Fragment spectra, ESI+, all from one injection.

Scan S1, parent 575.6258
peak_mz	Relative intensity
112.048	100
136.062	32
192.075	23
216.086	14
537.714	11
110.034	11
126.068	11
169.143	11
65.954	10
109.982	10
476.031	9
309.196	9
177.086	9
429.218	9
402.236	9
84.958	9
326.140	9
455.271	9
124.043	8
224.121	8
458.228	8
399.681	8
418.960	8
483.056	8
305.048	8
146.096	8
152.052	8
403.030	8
Small ions: 146.096 C10H12N+, 110.034 C4H4N3O+. No confident formula. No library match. It comes off at 2.6 min.

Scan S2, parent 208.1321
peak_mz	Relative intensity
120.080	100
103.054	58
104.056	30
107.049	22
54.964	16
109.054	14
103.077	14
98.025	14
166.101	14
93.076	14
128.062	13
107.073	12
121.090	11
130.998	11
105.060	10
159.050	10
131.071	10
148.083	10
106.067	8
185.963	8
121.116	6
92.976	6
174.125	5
Ion formula probably C12H18NO2+. This spectrum alone may not be enough to confirm it. It comes off at 3.4 min.

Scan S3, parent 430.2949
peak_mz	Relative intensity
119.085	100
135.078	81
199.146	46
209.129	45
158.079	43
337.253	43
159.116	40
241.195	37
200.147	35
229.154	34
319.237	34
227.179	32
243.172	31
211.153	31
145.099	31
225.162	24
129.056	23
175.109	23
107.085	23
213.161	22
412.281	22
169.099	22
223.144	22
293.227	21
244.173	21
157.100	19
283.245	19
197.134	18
Ion formula C26H40NO4+; adduct and structure open. Some main peaks are unassigned, so the spectrum may be mixed. It comes off at 4.7 min.

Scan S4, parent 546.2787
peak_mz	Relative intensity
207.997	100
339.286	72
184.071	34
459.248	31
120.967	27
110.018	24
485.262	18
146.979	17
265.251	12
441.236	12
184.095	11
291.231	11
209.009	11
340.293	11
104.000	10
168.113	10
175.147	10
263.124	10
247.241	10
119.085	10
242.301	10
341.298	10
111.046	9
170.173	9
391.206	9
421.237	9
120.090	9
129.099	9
Assigned ions: 339.286 C19H40NaO3+, 207.997 C3H8NNaO6P+. A weak lead: LPS 18:1, C24H46NO9P, [M+Na]+. It comes off at 6.2 min.

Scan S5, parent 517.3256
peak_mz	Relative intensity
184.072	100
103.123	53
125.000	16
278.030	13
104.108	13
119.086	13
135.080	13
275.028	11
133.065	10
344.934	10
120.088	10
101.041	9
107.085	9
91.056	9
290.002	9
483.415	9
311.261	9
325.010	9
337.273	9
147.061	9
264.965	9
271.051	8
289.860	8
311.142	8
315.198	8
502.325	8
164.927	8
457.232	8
Small ions: 119.086 C9H11+, 104.108 C5H14NO+, 103.123 C5H15N2+. No confident formula. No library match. It comes off at 5.6 min.

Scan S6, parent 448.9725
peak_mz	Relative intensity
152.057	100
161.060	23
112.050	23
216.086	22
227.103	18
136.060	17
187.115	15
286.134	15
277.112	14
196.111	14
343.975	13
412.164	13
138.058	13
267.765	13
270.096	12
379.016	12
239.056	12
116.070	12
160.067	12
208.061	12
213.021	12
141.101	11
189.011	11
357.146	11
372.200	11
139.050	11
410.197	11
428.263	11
Small ions: 139.050 C6H7N2O2+, 116.070 C5H10NO2+, 112.050 C4H6N3O+. No confident formula. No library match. It comes off at 2.5 min.

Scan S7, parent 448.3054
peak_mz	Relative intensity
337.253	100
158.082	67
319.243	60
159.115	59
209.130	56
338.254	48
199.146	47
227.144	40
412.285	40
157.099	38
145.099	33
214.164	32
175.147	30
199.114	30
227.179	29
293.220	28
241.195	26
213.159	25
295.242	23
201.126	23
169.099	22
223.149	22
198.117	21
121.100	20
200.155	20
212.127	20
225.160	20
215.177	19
Neutral losses: 2 H2O to 412.285. Ion formula C26H42NO5+; adduct and structure open. A better scan would help confirm this. Some main peaks are unassigned, so the spectrum may be mixed. It comes off at 4.7 min.

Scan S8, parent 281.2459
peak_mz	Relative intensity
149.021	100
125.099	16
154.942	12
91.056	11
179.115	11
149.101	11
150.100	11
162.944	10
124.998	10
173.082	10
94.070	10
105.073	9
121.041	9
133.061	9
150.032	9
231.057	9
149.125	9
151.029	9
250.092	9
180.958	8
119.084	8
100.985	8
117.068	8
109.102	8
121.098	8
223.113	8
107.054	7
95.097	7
Ion formula probably C18H33O2+. A better scan would help confirm this. Some main peaks are unassigned, so the spectrum may be mixed. It comes off at 6.4 min.

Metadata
Organism listed for the study: Pseudomonas aeruginosa group
Acquired on: maXis
Material: sputum culture in artificial CF medium
Setting: pH 5.5
Project: WinCF pH Experiments
Keywords: cystic fibrosis
MassIVE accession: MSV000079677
